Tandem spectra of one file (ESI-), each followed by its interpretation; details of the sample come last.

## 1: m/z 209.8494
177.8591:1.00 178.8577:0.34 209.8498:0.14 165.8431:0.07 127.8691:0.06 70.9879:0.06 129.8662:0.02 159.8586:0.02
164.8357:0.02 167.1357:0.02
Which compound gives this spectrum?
Likely inorganic or metal-containing ion. tR 2016 s. Energy setting: 21.5.

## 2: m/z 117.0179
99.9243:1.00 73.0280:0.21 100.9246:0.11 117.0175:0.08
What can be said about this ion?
Likely inorganic or metal-containing ion. The spectrum may be mixed. tR 2014 s. Energy setting: 21.5.

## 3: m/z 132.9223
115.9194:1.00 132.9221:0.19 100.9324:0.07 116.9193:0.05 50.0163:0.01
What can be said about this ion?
Likely inorganic or metal-containing ion. This scan alone may not settle the call. tR 2017 s. Energy setting: 21.5.

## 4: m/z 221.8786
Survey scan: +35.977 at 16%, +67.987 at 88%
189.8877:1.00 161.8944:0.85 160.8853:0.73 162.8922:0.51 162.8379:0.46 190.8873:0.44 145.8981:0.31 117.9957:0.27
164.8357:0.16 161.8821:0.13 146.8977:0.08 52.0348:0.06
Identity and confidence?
Likely inorganic or metal-containing ion. tR 2016 s. Energy setting: 21.5.

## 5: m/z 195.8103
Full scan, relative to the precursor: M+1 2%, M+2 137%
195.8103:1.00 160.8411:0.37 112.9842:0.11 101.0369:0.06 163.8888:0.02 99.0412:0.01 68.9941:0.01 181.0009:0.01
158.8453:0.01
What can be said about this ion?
Likely inorganic or metal-containing ion. tR 2017 s. Energy setting: 21.5.

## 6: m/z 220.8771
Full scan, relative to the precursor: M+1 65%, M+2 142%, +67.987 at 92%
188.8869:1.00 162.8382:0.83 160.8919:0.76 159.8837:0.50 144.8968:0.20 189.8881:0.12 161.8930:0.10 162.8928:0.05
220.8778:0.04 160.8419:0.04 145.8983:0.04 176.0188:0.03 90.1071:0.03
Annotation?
Likely inorganic or metal-containing ion. tR 2015 s. Energy setting: 21.5.

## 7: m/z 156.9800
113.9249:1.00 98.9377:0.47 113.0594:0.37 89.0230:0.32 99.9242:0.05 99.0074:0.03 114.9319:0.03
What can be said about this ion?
Likely inorganic or metal-containing ion. The spectrum may be mixed. tR 2015 s. Energy setting: 21.5.

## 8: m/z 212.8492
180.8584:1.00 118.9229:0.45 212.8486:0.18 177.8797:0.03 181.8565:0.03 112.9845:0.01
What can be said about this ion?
Likely inorganic or metal-containing ion. The spectrum may be mixed. tR 2014 s. Energy setting: 21.5.

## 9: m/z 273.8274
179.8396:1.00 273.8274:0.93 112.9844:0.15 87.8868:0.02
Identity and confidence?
Likely inorganic or metal-containing ion. This scan alone may not settle the call. tR 2016 s. Energy setting: 21.5.

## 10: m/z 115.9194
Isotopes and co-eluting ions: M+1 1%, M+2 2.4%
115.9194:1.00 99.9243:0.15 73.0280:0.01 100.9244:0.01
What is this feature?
Likely inorganic or metal-containing ion. This scan alone may not settle the call. tR 2013 s. Energy setting: 21.5.

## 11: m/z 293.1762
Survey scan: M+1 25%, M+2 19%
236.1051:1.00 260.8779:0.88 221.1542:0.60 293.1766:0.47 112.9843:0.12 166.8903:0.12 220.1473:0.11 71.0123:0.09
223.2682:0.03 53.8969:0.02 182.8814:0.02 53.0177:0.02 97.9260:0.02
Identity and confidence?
Likely formula C17H26O4 ([M-H]-, ion C17H25O4-). This scan alone may not settle the call. tR 2015 s. Energy setting: 21.5.
Annotated peaks: m/z 220.1473 C14H20O2-• | m/z 221.1542 C14H21O2- loss of C3H4O2 | m/z 236.1051 C13H16O4-• | m/z 293.1766 C17H25O4- precursor

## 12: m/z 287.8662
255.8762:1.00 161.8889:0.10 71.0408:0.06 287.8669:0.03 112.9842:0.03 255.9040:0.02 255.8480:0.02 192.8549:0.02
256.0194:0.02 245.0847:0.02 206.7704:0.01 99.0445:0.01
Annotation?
Likely inorganic or metal-containing ion. This scan alone may not settle the call. tR 2017 s. Energy setting: 21.5.

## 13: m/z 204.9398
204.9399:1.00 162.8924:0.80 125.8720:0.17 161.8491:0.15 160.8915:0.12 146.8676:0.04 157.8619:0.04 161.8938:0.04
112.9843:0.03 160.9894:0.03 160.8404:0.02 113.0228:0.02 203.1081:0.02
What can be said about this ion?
Likely inorganic or metal-containing ion. tR 2014 s. Energy setting: 21.5.

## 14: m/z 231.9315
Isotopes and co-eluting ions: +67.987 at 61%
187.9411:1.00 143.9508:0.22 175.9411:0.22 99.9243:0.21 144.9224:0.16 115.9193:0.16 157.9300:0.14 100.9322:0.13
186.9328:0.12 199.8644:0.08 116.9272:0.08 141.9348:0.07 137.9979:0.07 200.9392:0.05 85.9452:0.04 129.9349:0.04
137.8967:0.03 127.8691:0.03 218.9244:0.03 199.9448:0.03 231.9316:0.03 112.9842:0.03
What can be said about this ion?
Likely inorganic or metal-containing ion. tR 2017 s. Energy setting: 21.5.

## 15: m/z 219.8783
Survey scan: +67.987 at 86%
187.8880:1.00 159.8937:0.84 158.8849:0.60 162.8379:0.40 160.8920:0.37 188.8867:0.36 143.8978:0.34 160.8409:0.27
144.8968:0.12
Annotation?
Likely inorganic or metal-containing ion. tR 2015 s. Energy setting: 21.5.

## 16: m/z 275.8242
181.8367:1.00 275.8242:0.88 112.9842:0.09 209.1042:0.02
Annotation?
Likely inorganic or metal-containing ion. This scan alone may not settle the call. tR 2014 s. Energy setting: 21.5.

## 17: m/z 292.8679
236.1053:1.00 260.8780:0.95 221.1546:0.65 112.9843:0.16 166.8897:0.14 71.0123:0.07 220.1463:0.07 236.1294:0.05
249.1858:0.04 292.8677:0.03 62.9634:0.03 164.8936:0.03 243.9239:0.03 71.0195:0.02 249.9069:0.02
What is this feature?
Likely inorganic or metal-containing ion. This scan alone may not settle the call. The spectrum may be mixed. tR 2016 s. Energy setting: 21.5.

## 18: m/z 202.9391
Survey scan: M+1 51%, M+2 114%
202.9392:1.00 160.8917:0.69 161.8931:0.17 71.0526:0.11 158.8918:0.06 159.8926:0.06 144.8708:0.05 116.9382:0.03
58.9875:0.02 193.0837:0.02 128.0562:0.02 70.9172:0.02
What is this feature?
Likely inorganic or metal-containing ion. tR 2016 s. Energy setting: 21.5.

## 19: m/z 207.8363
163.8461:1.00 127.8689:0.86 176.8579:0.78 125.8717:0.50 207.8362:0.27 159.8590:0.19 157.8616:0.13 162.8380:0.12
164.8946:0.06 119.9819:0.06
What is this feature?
Likely inorganic or metal-containing ion. The spectrum may be mixed. tR 2014 s. Energy setting: 21.5.

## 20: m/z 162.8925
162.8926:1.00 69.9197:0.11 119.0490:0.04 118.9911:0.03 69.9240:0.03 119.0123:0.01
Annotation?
Likely inorganic or metal-containing ion. This scan alone may not settle the call. tR 2016 s. Energy setting: 21.5.

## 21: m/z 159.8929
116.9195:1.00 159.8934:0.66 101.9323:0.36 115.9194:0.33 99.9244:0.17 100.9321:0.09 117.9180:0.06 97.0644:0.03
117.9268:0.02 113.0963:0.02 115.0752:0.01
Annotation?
Likely inorganic or metal-containing ion. The spectrum may be mixed. tR 2018 s. Energy setting: 21.5.

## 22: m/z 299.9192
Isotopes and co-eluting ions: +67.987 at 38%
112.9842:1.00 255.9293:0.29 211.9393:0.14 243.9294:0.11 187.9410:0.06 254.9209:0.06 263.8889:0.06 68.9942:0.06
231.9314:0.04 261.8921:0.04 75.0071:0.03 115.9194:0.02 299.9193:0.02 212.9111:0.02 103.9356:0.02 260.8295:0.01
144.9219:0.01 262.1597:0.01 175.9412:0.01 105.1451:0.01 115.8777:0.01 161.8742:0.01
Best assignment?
Likely inorganic or metal-containing ion. tR 2017 s. Energy setting: 21.5.

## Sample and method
Source: Solanum lycopersicum
Instrument: Thermo Q Exactive Plus Orbitrap
Preparation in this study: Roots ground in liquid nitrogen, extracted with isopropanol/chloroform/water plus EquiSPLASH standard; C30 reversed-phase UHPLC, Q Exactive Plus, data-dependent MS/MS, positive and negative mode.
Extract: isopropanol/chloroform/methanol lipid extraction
Treatment: hypoxia (48 h waterlogging)
Material: roots
Method: C30 reversed phase, negative mode
Strain: Moneymaker
Title: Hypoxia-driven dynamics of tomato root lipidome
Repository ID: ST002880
